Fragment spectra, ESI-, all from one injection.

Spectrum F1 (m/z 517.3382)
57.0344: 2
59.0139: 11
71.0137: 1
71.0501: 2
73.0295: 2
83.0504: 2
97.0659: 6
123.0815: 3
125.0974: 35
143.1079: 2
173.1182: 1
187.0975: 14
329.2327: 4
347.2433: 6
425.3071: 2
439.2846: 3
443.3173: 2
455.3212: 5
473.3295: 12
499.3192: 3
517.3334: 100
By mass alone: 143.1079 C8H15O2-, 125.0974 C8H13O-, 123.0815 C8H11O-, 97.0659 C6H9O-, 83.0504 C5H7O-, 73.0295 C3H5O2-, 59.0139 C2H3O2-, 57.0344 C3H5O-. CE 27.5.

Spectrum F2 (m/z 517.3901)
59.0139: 100 = C2H3O2-
78.9592: 14
152.9962: 24
158.0948: 4
498.1583: 5
Tentative composition C32H53O5-. Estimated probability 0.53. CE 27.5.

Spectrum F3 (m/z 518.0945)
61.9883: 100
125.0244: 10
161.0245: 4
Candidate ion formulas, none certain: C23H20NO13- (score 0.89, explains 100%). If C23H20NO13-: peaks explained: 161.0245 C9H5O3-, 125.0244 C6H5O3-. CE 27.5.

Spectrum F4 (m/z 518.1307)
59.0139: 11 = C2H3O2-
69.8996: 8
71.0139: 10 = C3H3O2-
89.0245: 4 = C3H5O3-
101.0248: 5 = C4H5O3-
113.0249: 4 = C5H5O3-
255.0295: 26
270.0551: 4
283.0253: 17
298.0484: 88 = C16H10O6-•
299.0541: 9
313.0718: 100 = C17H13O6-
314.0755: 7
Tentative composition C24H24NO12-. Estimated probability 0.89. CE 27.5.

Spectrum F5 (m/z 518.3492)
59.0138: 100 = C2H3O2-
61.9882: 15
68.9012: 12
71.0139: 79 = C3H3O2-
73.0295: 26 = C3H5O2-
85.0296: 24 = C4H5O2-
89.0246: 25 = C3H5O3-
101.0247: 38 = C4H5O3-
109.0295: 14 = C6H5O2-
111.0087: 14 = C5H3O3-
111.0816: 15 = C7H11O-
119.0361: 12 = C4H7O4-
122.8586: 12
161.0454: 13 = C6H9O5-
172.8584: 11
199.1337: 19 = C11H19O3-
282.0533: 26
297.0778: 62
302.0027: 12
339.2515: 24
341.2690: 42 = C20H37O4-
357.2656: 26 = C20H37O5-
Tentative composition C30H48NO6-. Estimated probability 0.81. CE 27.5.

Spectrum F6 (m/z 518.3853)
59.0138: 56 = C2H3O2-
61.0558: 26
61.9882: 82
70.0389: 100
76.9485: 27
85.0299: 22 = C4H5O2-
97.0660: 52 = C6H9O-
126.1491: 27
143.0715: 57 = C7H11O3-
144.0751: 36
332.2539: 48
346.6709: 30
376.9312: 30
423.3511: 34 = C29H45NO-•
446.2906: 29 = C26H40NO5- (C5H12 lost)
Tentative composition C31H52NO5-. Estimated probability 0.73. CE 27.5.

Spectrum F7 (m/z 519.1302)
96.9602: 6
109.0295: 14 = C6H5O2-
125.0245: 6 = C6H5O3-
135.0456: 9 = C8H7O2-
139.0403: 9 = C7H7O3-
147.0454: 48 = C9H7O2-
159.0450: 5 = C10H7O2-
165.0194: 7 = C8H5O4-
166.0273: 6 = C8H6O4-•
189.0561: 12 = C11H9O3-
211.0975: 4
215.0351: 4 = C12H7O4-
231.0662: 10 = C13H11O4-
267.0666: 8 = C16H11O4-
277.0510: 7 = C17H9O4-
311.0927: 4 = C18H15O5-
313.0711: 5 = C17H13O6-
315.0156: 6
335.0937: 9 = C20H15O5-
379.0819: 8 = C21H15O7-
483.1877: 12
519.1301: 100 = precursor
Tentative composition C28H23O10-. Estimated probability 0.84. CE 27.5.

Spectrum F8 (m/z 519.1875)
59.0138: 5 = C2H3O2-
107.0503: 5 = C7H7O-
134.0377: 5
195.0663: 4 = C10H11O4-
255.1030: 4 = C16H15O3-
268.0744: 5
283.0976: 8 = C17H15O4-
313.1442: 7 = C19H21O4-
342.1108: 13 = C19H18O6-•
357.1344: 100 = C20H21O6-
358.1372: 7
519.1904: 8 = precursor
[M-H]- of C26H32O11; a weak lead is Matairesinoside, COc1cc(CC2COC(=O)C2Cc2ccc(OC3OC(CO)C(O)C(O)C3O)c(OC)c2)ccc1O or something close to it. Estimated probability 0.56. CE 27.5.
Chance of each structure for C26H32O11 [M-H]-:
- Matairesinoside, COc1cc(CC2COC(=O)C2Cc2ccc(OC3OC(CO)C(O)C(O)C3O)c(OC)c2)ccc1O (0.27)
- Styraxlignolide d, COc1cc(CC2C(=O)OCC2Cc2ccc(OC3OC(CO)C(O)C(O)C3O)c(OC)c2)ccc1O (0.06)
- Styraxlignolide c, COc1ccc(CC2C(=O)OCC2Cc2ccc(OC3OC(CO)C(O)C(O)C3O)c(OC)c2)cc1O (0.03)
- none of these (0.64)

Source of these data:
Study organism: Callistemon rigidus
MS platform: Q Exactive
Dataset: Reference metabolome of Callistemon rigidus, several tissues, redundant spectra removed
